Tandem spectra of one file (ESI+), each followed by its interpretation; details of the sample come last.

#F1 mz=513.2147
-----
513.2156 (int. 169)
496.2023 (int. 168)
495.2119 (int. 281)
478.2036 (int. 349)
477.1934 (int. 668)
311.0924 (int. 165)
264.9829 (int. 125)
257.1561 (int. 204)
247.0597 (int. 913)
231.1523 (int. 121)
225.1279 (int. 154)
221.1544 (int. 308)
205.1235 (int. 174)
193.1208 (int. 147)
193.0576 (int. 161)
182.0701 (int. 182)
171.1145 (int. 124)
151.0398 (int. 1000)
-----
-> Likely formula C29H28N4O5 ([M+H]+, ion C29H29N4O5+). Likely class: Carboxylic acids and derivatives. A better scan would help confirm this. Eluted at 3.3 min.
Peak formulas, by exact mass: 151.0398: C8H7O3+; 171.1145: C8H15N2O2+; 182.0701: C11H8N3+; 193.0576: C4H9N4O5+; 205.1235: C13H17O2+; 221.1544: C14H21O2+; 225.1279: C16H17O+; 231.1523: C14H19N2O+; 257.1561: C17H21O2+; 477.1934: C29H25N4O3+ (2 H2O lost); 513.2156: precursor

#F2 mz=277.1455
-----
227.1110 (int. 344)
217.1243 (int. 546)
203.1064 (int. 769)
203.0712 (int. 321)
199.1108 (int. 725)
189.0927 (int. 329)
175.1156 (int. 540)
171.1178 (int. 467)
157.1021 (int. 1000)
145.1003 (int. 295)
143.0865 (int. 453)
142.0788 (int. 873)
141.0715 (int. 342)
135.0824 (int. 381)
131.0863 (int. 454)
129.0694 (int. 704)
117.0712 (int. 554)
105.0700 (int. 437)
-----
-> Likely formula C16H20O4 ([M+H]+, ion C16H21O4+). Eluted at 3.1 min.
Peak formulas, by exact mass: 105.0700: C8H9+ (C8H12O4 lost); 117.0712: C9H9+ (C7H12O4 lost); 129.0694: C10H9+ (C6H12O4 lost); 131.0863: C10H11+ (C6H10O4 lost); 135.0824: C9H11O+ (C7H10O3 lost); 141.0715: C11H9+ (C5H12O4 lost); 143.0865: C11H11+ (C5H10O4 lost); 145.1003: C11H13+ (C5H8O4 lost); 157.1021: C12H13+ (C4H8O4 lost); 171.1178: C13H15+ (C3H6O4 lost); 189.0927: C12H13O2+ (C4H8O2 lost); 199.1108: C14H15O+ (C2H6O3 lost); 203.0712: C12H11O3+ (C4H10O lost); 203.1064: C13H15O2+ (C3H6O2 lost); 217.1243: C14H17O2+ (C2H4O2 lost)

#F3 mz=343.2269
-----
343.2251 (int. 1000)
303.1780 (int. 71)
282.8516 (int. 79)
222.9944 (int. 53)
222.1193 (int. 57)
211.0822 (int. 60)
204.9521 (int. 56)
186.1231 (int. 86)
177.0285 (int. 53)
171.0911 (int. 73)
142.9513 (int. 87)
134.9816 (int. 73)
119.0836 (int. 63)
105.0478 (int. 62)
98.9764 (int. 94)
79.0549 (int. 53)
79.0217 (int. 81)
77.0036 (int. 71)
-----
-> Tentative composition C20H32NaO3+. This ion alone may not settle the call. Eluted at 3.5 min.

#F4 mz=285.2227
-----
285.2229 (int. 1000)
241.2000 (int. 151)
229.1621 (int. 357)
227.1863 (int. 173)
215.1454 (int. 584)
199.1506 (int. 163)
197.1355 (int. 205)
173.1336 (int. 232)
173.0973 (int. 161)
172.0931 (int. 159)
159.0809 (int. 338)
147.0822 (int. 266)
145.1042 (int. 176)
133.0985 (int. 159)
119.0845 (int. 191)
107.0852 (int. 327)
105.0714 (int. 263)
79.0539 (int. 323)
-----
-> Tentative composition C20H29O+. A better scan would help confirm this. Eluted at 3.7 min.
Peak formulas, by exact mass: 79.0539: C6H7+; 105.0714: C8H9+ (C12H20O lost); 107.0852: C8H11+ (C12H18O lost); 119.0845: C9H11+ (C11H18O lost); 147.0822: C10H11O+ (C10H18 lost); 159.0809: C11H11O+ (C9H18 lost); 173.0973: C12H13O+ (C8H16 lost); 173.1336: C13H17+ (C7H12O lost); 199.1506: C15H19+ (C5H10O lost); 215.1454: C15H19O+ (C5H10 lost); 285.2229: precursor

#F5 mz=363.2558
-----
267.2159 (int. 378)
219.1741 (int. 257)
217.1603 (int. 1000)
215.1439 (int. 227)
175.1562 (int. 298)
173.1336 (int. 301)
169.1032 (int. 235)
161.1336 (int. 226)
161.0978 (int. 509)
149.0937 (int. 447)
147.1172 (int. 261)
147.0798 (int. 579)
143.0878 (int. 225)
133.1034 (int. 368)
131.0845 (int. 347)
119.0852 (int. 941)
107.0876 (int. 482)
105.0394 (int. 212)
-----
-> Tentative composition C22H35O4+. Eluted at 3.9 min.
Peak formulas, by exact mass: 107.0876: C8H11+; 119.0852: C9H11+; 131.0845: C10H11+; 147.0798: C10H11O+; 147.1172: C11H15+; 161.0978: C11H13O+; 161.1336: C12H17+; 169.1032: C13H13+ (C9H22O4 lost); 173.1336: C13H17+ (C9H18O4 lost); 215.1439: C15H19O+ (C7H16O3 lost); 217.1603: C15H21O+ (C7H14O3 lost); 219.1741: C15H23O+ (C7H12O3 lost)

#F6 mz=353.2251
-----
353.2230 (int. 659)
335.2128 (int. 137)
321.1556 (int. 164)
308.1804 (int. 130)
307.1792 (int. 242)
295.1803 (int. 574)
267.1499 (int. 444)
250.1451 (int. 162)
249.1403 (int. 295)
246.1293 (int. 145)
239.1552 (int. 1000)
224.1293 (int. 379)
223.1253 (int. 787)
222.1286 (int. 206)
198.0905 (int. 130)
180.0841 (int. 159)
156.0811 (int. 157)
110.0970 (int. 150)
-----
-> Tentative composition C22H29N2O2+. Eluted at 3.3 min.
Peak formulas, by exact mass: 110.0970: C7H12N+; 156.0811: C11H10N+ (C11H19NO2 lost); 198.0905: C13H12NO+ (C9H17NO lost); 222.1286: C16H16N+ (C6H13NO2 lost); 223.1253: C15H15N2+ (C7H14O2 lost); 239.1552: C16H19N2+ (C6H10O2 lost); 249.1403: C17H17N2+ (C5H12O2 lost); 267.1499: C17H19N2O+ (C5H10O lost); 295.1803: C19H23N2O+ (C3H6O lost); 307.1792: C20H23N2O+ (C2H6O lost); 335.2128: C22H27N2O+ (H2O lost); 353.2230: precursor

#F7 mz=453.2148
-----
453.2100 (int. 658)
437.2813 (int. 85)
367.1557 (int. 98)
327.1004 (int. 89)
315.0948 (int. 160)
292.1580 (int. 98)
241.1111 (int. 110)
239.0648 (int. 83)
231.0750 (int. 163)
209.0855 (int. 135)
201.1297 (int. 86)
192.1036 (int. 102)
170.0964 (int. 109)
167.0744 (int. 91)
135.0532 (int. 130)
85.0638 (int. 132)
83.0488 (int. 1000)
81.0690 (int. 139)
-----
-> [M+H]+ of C23H32O9; best candidate, uncertain: CCCC=CC=CCCc1cc(O)c(C2OC(CO)C(O)C(O)C2O)c(O)c1C(=O)OC. This ion alone may not settle the call. Eluted at 3.4 min.
Peak formulas, by exact mass: 81.0690: C6H9+; 83.0488: C5H7O+; 85.0638: C5H9O+; 201.1297: C14H17O+; 367.1557: C22H23O5+ (CH10O4 lost); 453.2100: precursor

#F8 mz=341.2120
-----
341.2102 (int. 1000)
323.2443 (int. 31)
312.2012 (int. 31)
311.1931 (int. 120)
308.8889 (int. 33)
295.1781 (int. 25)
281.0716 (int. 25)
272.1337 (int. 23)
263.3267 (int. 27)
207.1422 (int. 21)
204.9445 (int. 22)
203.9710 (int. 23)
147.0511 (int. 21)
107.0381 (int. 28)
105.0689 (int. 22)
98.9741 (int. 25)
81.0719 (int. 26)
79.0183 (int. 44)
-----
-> Tentative composition C20H30NaO3+. A better scan would help confirm this. Eluted at 3.6 min.

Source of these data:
Instrument: Maxis II HD Bruker q-TOF
Preparation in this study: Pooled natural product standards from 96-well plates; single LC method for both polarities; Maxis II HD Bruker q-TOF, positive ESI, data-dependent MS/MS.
This injection: run type: standard
Dataset: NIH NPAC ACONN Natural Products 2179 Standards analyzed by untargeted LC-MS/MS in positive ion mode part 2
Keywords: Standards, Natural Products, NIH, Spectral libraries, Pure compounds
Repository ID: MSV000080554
